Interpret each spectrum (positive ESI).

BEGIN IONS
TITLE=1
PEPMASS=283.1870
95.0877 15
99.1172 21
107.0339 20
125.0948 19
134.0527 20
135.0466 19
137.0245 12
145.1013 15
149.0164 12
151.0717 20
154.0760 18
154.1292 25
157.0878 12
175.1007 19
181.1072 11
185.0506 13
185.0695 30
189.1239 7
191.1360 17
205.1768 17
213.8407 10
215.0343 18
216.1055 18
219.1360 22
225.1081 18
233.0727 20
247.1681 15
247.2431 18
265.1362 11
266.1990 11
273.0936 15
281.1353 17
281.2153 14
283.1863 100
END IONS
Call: Low-mass fragments fit 99.1172 C7H15+. No confident formula. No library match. Observed at 268 s.

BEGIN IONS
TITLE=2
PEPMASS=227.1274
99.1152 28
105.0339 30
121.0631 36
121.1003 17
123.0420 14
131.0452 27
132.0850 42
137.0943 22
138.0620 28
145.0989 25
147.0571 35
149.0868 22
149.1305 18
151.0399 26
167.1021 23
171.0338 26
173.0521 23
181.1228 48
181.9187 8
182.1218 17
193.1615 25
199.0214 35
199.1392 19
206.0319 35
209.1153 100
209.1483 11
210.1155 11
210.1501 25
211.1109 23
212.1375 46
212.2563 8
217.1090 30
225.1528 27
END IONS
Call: Tentative composition C12H19O4+. Some main peaks are unassigned, so the spectrum may be mixed. Observed at 266 s.

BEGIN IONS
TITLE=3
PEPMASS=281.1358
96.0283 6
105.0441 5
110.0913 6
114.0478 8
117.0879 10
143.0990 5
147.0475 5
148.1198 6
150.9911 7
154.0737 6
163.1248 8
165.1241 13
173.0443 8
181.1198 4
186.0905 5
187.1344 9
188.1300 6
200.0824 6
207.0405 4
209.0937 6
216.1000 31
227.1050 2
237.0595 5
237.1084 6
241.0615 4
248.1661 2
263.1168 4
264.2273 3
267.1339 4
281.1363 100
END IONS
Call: Tentative composition C13H22NaO5+. This ion alone may not settle the call. Observed at 266 s.

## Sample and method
Species named by the depositors: Homo sapiens
Instrument: maXis
Study design: Personal beauty products brought in by volunteers were analysed by LC-MS/MS to catalogue ingredients that later appear on skin. The products were sampled before the study (T0) and when volunteers returned to their normal routine (weeks 7-9). Each run is one product from one volunteer.
Method: UPLC-Q-TOF maXis positive mode
Material: personal beauty product
Dataset: Personal Beauty products used during T0 and T7-T9
Repository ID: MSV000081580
